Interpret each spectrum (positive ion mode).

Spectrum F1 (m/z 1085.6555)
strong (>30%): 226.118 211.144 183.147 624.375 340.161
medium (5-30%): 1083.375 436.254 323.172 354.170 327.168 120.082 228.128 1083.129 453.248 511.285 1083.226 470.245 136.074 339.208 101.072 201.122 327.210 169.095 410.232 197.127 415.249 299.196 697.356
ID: Small ions: 120.082 C8H10N+, 101.072 C4H9N2O+. Retention 5.0 min.

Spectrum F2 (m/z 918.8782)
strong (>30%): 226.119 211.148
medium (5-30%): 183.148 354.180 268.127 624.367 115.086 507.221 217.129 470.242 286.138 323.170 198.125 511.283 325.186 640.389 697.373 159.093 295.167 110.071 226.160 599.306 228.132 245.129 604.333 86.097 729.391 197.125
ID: Small ions: 115.086 C5H11N2O+. Retention 5.2 min.

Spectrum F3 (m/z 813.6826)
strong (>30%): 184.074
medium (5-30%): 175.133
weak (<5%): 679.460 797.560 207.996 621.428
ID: Likely the lipid SM 42:2;O2 (C47H93N2O6P, [M+H]+). Retention 9.7 min.
Annotated peaks: m/z 184.074 C5H15NO4P+; m/z 175.133 C9H19O3+

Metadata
Sample origin: Homo sapiens
Mass spectrometer: maXis
Clinical group: healthy
Material: breast milk
Method: positive ESI, C18 RP-UPLC, maXis Impact, 10 uL injection
Extract: methanol-water (4:1)
